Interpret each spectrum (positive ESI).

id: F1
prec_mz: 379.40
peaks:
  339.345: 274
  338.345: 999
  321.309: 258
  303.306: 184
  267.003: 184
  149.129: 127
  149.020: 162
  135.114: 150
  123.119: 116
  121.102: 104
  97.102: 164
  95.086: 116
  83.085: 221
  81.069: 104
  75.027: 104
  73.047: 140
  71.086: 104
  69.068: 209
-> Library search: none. Formula: undetermined. Small ions: 149.129 C6H17N2O2+, 121.102 C9H13+, 71.086 C5H11+. Observed at 17.3 min.

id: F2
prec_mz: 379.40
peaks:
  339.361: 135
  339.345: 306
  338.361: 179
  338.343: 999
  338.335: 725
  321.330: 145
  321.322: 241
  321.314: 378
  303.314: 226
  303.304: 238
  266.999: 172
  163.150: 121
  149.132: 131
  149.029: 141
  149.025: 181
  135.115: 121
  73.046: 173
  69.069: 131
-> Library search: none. Formula: undetermined. Observed at 17.4 min.

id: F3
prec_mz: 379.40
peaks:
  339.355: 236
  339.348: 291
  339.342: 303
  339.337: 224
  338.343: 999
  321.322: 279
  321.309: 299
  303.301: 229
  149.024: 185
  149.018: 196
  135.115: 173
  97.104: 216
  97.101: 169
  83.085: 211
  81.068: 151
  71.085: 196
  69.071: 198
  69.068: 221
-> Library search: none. Formula: undetermined. Small ions: 97.101 C7H13+. Observed at 17.4 min.

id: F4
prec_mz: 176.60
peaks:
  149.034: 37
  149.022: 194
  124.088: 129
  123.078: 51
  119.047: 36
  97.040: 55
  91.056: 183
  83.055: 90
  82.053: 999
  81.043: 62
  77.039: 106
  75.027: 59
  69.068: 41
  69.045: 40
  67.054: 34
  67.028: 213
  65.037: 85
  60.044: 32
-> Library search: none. Formula: undetermined. Observed at 17.5 min.

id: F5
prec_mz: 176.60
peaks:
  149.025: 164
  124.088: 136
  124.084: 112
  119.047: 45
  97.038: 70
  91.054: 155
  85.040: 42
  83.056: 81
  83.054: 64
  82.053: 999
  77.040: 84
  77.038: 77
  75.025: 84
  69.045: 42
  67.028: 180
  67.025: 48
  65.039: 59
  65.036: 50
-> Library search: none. Formula: undetermined. Observed at 17.4 min.

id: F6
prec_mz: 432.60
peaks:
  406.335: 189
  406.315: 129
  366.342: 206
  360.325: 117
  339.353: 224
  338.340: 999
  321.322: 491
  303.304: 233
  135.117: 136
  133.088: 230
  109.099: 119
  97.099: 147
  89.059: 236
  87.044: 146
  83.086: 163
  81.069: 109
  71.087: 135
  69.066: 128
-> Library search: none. Formula: undetermined. Small ions: 135.117 C10H15+, 87.044 C4H7O2+, 83.086 C6H11+. Observed at 17.3 min.

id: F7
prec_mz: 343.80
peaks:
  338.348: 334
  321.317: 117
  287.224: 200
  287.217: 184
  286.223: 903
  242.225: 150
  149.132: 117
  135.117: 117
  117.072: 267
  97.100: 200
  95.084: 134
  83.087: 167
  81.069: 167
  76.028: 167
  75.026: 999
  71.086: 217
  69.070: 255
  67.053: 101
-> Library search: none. Formula: undetermined. Small ions: 135.117 C10H15+, 71.086 C5H11+. Observed at 17.4 min.

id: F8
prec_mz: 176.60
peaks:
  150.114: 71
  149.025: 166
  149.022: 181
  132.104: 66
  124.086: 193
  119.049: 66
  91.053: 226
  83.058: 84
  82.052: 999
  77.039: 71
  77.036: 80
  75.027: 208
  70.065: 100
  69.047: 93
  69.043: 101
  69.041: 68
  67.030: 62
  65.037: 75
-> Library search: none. Formula: undetermined. Observed at 17.4 min.

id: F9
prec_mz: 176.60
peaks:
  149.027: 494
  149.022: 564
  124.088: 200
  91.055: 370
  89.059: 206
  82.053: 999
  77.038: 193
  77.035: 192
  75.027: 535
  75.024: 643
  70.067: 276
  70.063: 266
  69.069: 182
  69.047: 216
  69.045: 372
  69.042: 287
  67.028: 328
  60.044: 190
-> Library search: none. Formula: undetermined. Observed at 17.5 min.

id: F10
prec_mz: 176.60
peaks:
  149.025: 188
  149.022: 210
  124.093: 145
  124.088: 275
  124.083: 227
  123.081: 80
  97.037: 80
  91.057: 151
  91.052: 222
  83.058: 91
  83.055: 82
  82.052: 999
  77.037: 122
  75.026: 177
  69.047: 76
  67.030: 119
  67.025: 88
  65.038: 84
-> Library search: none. Formula: undetermined. Observed at 17.4 min.

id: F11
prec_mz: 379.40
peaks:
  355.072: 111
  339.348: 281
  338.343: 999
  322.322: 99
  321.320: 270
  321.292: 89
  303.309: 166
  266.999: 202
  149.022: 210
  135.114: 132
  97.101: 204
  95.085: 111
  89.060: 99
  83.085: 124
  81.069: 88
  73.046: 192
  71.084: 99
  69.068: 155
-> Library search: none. Formula: undetermined. Small ions: 97.101 C7H13+, 89.060 C4H9O2+. Observed at 17.4 min.

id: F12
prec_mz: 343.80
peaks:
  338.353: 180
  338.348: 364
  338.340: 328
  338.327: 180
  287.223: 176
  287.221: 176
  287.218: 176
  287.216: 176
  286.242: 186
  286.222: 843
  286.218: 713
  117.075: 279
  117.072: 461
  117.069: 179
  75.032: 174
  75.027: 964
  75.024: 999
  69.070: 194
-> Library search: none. Formula: undetermined. Small ions: 69.070 C5H9+. Observed at 17.5 min.

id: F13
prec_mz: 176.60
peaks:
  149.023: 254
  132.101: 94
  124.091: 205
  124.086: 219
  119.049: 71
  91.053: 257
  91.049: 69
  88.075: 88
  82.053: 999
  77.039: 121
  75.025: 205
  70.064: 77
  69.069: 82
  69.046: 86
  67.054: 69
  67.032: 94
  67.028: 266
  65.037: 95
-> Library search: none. Formula: undetermined. Observed at 17.5 min.

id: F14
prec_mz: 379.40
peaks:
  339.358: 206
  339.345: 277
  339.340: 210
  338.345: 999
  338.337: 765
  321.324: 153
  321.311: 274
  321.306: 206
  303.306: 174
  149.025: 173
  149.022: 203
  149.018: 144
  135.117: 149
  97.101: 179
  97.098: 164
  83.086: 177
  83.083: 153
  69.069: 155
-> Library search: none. Formula: undetermined. Small ions: 135.117 C10H15+, 97.101 C7H13+, 83.086 C6H11+. Observed at 17.4 min.

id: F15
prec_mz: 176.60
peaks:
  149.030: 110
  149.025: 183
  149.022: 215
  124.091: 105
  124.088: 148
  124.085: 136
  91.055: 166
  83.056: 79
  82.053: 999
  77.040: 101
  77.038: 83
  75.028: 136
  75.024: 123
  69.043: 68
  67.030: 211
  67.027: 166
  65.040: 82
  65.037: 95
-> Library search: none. Formula: undetermined. Observed at 17.3 min.

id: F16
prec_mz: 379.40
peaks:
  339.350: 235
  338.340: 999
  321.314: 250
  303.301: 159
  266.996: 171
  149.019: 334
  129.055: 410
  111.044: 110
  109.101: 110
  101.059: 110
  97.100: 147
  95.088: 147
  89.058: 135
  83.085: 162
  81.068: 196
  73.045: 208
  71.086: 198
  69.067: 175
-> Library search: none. Formula: undetermined. Small ions: 129.055 C6H9O3+, 111.044 C6H7O2+, 109.101 C8H13+. Observed at 17.5 min.

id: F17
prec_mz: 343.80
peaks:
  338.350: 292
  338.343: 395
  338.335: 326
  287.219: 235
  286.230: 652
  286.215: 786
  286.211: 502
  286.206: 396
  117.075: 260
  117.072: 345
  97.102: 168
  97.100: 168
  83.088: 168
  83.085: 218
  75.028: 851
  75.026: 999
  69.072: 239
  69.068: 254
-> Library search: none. Formula: undetermined. Observed at 17.3 min.

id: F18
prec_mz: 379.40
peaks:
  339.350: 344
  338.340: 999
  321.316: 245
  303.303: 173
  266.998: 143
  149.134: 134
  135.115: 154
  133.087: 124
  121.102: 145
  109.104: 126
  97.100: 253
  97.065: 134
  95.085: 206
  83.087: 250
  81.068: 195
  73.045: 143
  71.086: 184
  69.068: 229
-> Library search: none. Formula: undetermined. Small ions: 121.102 C9H13+, 97.065 C6H9O+, 71.086 C5H11+. Observed at 17.3 min.

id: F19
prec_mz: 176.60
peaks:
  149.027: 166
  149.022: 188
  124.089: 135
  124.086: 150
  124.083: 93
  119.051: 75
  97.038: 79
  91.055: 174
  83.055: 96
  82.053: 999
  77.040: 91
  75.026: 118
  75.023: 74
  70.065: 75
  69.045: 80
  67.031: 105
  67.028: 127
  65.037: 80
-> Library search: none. Formula: undetermined. Observed at 17.4 min.

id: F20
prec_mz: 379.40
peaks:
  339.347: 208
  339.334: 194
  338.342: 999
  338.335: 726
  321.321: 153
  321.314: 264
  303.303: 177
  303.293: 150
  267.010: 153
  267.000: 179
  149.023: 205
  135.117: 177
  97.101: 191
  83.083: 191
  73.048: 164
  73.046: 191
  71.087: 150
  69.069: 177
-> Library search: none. Formula: undetermined. Small ions: 135.117 C10H15+, 97.101 C7H13+. Observed at 17.4 min.

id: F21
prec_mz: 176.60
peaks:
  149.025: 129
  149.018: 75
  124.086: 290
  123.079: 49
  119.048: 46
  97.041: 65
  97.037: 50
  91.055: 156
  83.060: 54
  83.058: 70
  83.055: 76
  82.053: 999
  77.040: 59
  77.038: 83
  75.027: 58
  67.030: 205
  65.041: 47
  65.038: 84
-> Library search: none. Formula: undetermined. Observed at 17.5 min.

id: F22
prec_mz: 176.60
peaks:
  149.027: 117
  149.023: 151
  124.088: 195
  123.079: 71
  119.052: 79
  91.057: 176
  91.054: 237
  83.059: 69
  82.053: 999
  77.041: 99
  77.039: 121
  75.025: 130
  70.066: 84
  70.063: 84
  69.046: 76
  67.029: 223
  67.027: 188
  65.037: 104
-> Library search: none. Formula: undetermined. Observed at 17.5 min.

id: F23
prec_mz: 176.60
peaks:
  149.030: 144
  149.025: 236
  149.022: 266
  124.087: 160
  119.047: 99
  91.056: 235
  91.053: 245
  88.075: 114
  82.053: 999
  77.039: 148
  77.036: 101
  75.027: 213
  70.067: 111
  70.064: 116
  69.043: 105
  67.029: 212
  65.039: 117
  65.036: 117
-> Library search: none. Formula: undetermined. Observed at 17.3 min.

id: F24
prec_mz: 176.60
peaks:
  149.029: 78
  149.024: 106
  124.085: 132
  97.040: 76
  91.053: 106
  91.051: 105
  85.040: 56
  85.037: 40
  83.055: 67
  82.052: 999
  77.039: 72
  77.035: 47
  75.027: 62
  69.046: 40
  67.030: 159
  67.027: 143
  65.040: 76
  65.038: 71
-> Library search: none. Formula: undetermined. Observed at 17.4 min.

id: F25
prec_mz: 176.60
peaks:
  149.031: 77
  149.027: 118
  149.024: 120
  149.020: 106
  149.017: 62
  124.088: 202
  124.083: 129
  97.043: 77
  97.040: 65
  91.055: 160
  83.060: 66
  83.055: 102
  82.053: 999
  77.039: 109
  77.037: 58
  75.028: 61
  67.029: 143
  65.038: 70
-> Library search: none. Formula: undetermined. Observed at 17.5 min.

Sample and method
Species named by the depositors: Water
Method: in-house method, reversed-phase LC-HRMS
Material: drinking water passive sampler extract
Tags: Network
Repository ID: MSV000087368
